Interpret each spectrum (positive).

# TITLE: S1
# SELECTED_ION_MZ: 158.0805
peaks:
- 55.054   215 C4H7+ (loss of C3H5NO3)
- 56.049   235 C3H6N+ (loss of C4H6O3)
- 56.964   135
- 57.070   148 C4H9+ (loss of C3H3NO3)
- 58.065   188 C3H8N+ (loss of C4H4O3)
- 68.049   210 C4H6N+ (loss of C3H6O3)
- 70.065   481 C4H8N+ (loss of C3H4O3)
- 81.033   148 C5H5O+ (loss of C2H7NO2)
- 84.044   332 C4H6NO+ (loss of C3H6O2)
- 84.080   297 C5H10N+ (loss of C2H2O3)
- 84.959   174
- 98.059   597 C5H8NO+ (loss of C2H4O2)
- 110.059   133 C6H8NO+ (loss of CH4O2)
- 112.075   470 C6H10NO+ (loss of CH2O2)
- 112.111   177
- 115.969   194
- 129.985   772
- 130.064   242
- 140.070   142 C7H10NO2+ (loss of H2O)
- 143.072   235
- 144.001   416
- 158.080   999 precursor
ID: Tentative composition C7H12NO3+. Eluted at 1119 s.
Chance of each structure for C7H11NO3 [M+H]+: N-acetylproline, CC(=O)N1CCCC1C(=O)O 0.21; something else 0.79

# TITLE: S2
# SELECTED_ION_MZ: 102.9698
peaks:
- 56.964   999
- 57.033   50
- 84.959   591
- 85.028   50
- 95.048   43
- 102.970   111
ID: Likely calcium adduct ion: CaCH3O3+. Eluted at 1119 s.

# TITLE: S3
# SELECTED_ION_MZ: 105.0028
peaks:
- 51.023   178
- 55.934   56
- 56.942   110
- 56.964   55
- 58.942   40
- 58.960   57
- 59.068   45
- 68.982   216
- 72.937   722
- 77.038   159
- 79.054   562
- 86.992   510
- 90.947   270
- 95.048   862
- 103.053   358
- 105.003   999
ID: Losses from the precursor: H2O to 86.992, 2 H2O to 68.982. Formula: undetermined. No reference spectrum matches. Eluted at 1120 s.

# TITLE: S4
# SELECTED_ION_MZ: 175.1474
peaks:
- 55.054   214 C4H7+ (loss of C9H12)
- 56.964   999
- 67.054   195 C5H7+ (loss of C8H12)
- 69.069   133 C5H9+ (loss of C8H10)
- 79.054   233 C6H7+ (loss of C7H12)
- 81.069   344 C6H9+ (loss of C7H10)
- 84.959   805
- 91.054   734 C7H7+ (loss of C6H12)
- 93.069   245 C7H9+ (loss of C6H10)
- 95.085   242 C7H11+ (loss of C6H8)
- 98.975   167
- 100.990   211
- 105.069   699 C8H9+ (loss of C5H10)
- 107.085   112 C8H11+ (loss of C5H8)
- 119.085   735 C9H11+ (loss of C4H8)
- 129.069   112
- 131.085   91 C10H11+ (loss of C3H8)
- 132.978   125
- 133.100   461 C10H13+ (loss of C3H6)
- 146.994   215
- 147.116   177 C11H15+ (loss of C2H4)
- 175.147   617 precursor
ID: The ion is C13H19+. Eluted at 1120 s.

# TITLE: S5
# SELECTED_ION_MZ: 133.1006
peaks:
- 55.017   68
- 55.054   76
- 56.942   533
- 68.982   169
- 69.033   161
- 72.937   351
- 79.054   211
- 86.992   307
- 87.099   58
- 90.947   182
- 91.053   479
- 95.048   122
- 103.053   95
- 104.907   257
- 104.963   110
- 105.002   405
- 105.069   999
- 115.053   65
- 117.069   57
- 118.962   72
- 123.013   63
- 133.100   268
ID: Tentative composition C10H13+. A better scan would help confirm this. Much of the strong signal is not assigned to this ion. Eluted at 1120 s.

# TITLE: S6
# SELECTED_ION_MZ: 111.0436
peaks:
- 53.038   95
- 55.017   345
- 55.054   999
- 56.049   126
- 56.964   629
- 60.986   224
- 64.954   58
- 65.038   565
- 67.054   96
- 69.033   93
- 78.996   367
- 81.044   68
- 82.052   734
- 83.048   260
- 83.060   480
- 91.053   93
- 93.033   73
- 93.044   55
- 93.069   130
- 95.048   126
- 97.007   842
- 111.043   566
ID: C6H7O2+; most likely C6H6O2 as [M+H]+. No structure assigned. Eluted at 1120 s.

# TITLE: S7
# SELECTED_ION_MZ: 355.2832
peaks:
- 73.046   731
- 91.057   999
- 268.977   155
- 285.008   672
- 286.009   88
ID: Likely siloxane background ion. Eluted at 1120 s.

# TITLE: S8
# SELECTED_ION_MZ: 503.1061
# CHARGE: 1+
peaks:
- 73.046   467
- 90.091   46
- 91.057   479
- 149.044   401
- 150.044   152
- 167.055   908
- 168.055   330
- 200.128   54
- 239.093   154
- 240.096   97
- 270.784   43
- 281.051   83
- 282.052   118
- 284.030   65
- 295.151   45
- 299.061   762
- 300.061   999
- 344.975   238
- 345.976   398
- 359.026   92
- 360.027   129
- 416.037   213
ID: Likely siloxane background ion. Eluted at 1120 s.

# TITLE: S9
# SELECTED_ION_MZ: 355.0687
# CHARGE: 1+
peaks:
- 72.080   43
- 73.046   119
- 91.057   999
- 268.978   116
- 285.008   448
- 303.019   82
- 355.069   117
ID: Likely siloxane background ion. Eluted at 1120 s.

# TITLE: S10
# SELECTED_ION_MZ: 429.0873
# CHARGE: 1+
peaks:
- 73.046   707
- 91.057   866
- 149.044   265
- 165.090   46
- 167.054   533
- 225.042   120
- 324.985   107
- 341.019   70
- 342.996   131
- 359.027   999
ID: Likely siloxane background ion. Eluted at 1121 s.

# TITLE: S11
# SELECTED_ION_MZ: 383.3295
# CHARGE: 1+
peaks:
- 57.069   107 C4H9+
- 67.054   40 C5H7+
- 69.069   57 C5H9+
- 71.085   62 C5H11+
- 81.069   333 C6H9+
- 83.085   66 C6H11+
- 93.069   51 C7H9+
- 95.085   158 C7H11+
- 107.048   45 C7H7O+
- 107.085   59 C8H11+
- 109.100   72 C8H13+
- 121.100   50 C9H13+
- 135.115   67 C10H15+
- 147.116   45 C11H15+
- 149.132   46 C11H17+
- 159.115   38 C12H15+
- 161.095   48 C11H13O+
- 163.147   37 C12H19+
- 175.111   55 C12H15O+
- 247.241   71 C18H31+ (loss of C9H12O)
- 327.076   60
- 383.329   999 precursor
ID: Tentatively 3,5-cholestadien-7-one, CC(C)CCCC(C)C1CCC2C3C(=O)C=C4C=CCCC4(C)C3CCC12C or a related isomer (C27H42O, [M+H]+). Class: Steroids and steroid derivatives. Eluted at 1121 s.
Chance of each structure for C27H42O [M+H]+: 3,5-cholestadien-7-one, CC(C)CCCC(C)C1CCC2C3C(=O)C=C4C=CCCC4(C)C3CCC12C 0.41; CC(C)CCCC(C)C1CCC2C3=CC=C4CC(=O)CCC4(C)C3CCC21C 0.20; CC(C)CCCC(C)C1CCC2C3=CC(=O)C4CC=CCC4(C)C3CCC21C 0.06; something else 0.33

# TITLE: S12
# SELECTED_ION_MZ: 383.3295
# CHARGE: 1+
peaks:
- 55.054   151 C4H7+
- 57.069   322 C4H9+
- 67.054   186 C5H7+
- 81.069   999 C6H9+
- 82.073   286
- 83.085   159 C6H11+
- 90.992   158
- 95.085   503 C7H11+
- 96.088   165
- 136.119   145
- 153.844   198
- 159.117   142 C12H15+
- 248.245   204
ID: C27H43O+; most likely C27H42O as [M+H]+. No structure assigned. Eluted at 1121 s.
Chance of each structure for C27H42O [M+H]+: 3,5-cholestadien-7-one, CC(C)CCCC(C)C1CCC2C3C(=O)C=C4C=CCCC4(C)C3CCC12C 0.29; CC(C)CCCC(C)C1CCC2C3C(C=O)=C4C=CCCC4(C)C3CCC12C 0.06; CCCC1CCC(CCc2ccc(C3CCC(C=O)(CCC)CC3)cc2)CC1 0.04; something else 0.61

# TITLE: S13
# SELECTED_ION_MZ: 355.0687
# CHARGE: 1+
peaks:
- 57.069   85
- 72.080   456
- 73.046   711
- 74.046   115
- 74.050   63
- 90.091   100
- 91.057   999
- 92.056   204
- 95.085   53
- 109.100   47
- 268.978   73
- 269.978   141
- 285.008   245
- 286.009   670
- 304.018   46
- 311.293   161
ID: By mass alone: 95.085 C7H11+, 90.091 C4H12NO+, 72.080 C4H10N+, 57.069 C4H9+. Formula: undetermined. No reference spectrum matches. Eluted at 1121 s.

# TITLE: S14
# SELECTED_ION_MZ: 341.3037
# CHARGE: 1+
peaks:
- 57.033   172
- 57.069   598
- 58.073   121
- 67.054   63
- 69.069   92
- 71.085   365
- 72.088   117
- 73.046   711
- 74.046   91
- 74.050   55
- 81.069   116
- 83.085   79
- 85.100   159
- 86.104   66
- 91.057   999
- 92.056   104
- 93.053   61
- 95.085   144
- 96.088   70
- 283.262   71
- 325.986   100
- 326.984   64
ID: The ion is C21H41O3+. A better scan would help confirm this. Much of the strong signal is not assigned to this ion. Eluted at 1122 s.

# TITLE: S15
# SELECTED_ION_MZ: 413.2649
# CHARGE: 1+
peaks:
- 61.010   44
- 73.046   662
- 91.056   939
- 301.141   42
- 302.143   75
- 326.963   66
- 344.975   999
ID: Tentative composition C24H38NaO4+. A better scan would help confirm this. Much of the strong signal is not assigned to this ion. Eluted at 1122 s.

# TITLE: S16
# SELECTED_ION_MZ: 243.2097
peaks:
- 67.054   322 C5H7+ (loss of C13H20)
- 79.054   220 C6H7+ (loss of C12H20)
- 81.069   433 C6H9+ (loss of C12H18)
- 84.959   353
- 91.053   227 C7H7+ (loss of C11H20)
- 93.069   270 C7H9+ (loss of C11H18)
- 95.085   639 C7H11+ (loss of C11H16)
- 105.069   354 C8H9+ (loss of C10H18)
- 107.085   215 C8H11+ (loss of C10H16)
- 109.100   366 C8H13+ (loss of C10H14)
- 119.085   177 C9H11+ (loss of C9H16)
- 121.100   229 C9H13+ (loss of C9H14)
- 131.085   234 C10H11+ (loss of C8H16)
- 133.100   299 C10H13+ (loss of C8H14)
- 135.116   382 C10H15+ (loss of C8H12)
- 145.100   194 C11H13+ (loss of C7H14)
- 147.116   458 C11H15+ (loss of C7H12)
- 161.132   356 C12H17+ (loss of C6H10)
- 173.131   182 C13H17+ (loss of C5H10)
- 187.147   232 C14H19+ (loss of C4H8)
- 229.000   722
- 243.209   999 precursor
ID: Tentative composition C18H27+. Eluted at 1122 s.

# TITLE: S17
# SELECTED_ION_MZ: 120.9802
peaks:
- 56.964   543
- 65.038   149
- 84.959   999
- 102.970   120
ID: Likely calcium adduct ion: CaCH5O4+. Eluted at 1123 s.

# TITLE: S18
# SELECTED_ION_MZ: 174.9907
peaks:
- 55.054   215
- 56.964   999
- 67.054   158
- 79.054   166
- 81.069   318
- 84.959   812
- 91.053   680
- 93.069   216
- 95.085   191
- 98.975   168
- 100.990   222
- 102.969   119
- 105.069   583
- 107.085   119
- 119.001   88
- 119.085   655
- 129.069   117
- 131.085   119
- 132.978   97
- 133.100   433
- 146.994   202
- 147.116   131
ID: Losses from the precursor: C2H2O3 to 100.990. Formula: undetermined. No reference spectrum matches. Eluted at 1123 s.

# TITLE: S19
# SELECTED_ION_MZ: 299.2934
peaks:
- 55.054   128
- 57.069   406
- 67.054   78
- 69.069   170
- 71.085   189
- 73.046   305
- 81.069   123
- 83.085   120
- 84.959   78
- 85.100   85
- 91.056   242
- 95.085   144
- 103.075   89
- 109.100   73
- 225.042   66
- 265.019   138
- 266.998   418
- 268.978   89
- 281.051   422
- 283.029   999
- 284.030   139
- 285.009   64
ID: C19H39O2+; most likely C19H38O2 as [M+H]+. No structure assigned. Eluted at 1123 s.

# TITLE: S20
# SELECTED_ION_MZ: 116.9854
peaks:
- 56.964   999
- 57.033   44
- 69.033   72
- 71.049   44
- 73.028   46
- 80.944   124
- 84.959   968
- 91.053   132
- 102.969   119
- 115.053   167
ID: Likely inorganic or metal-containing ion. Eluted at 1124 s.

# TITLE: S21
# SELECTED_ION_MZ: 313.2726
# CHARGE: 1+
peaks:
- 55.054   109 C4H7+
- 57.033   363 C3H5O+
- 57.069   999 C4H9+
- 58.037   52
- 58.073   246
- 67.054   117 C5H7+
- 69.069   162 C5H9+
- 71.085   539 C5H11+
- 72.088   186
- 81.069   167 C6H9+
- 82.072   78
- 83.085   164 C6H11+
- 84.088   54
- 85.100   260 C6H13+
- 86.104   108
- 95.085   227 C7H11+
- 96.088   142
- 97.100   58 C7H13+
- 109.100   76 C8H13+
- 110.104   53
- 123.116   54 C9H15+ (loss of C10H22O3)
- 258.250   58
ID: A weak lead: MG 16:0, C19H38O4, [M+H-H2O]+. Eluted at 1124 s.

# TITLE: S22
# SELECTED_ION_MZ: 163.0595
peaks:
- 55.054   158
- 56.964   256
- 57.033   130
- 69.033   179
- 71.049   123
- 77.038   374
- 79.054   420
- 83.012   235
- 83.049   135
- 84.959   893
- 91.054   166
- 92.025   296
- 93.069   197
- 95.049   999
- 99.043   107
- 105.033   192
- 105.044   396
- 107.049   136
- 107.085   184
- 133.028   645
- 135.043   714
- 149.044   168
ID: Tentative composition C6H11O5+. Eluted at 1124 s.

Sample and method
Sample origin: Homo sapiens
Instrument: Orbitrap Fusion Lumos
Preparation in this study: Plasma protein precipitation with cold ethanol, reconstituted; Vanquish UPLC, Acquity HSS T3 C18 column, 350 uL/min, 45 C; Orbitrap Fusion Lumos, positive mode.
This injection: extract: cold ethanol protein precipitation; group: suite 3 material C; material: plasma (NIST RM 8231 suite); method: C18 HSS T3, positive mode
Dataset: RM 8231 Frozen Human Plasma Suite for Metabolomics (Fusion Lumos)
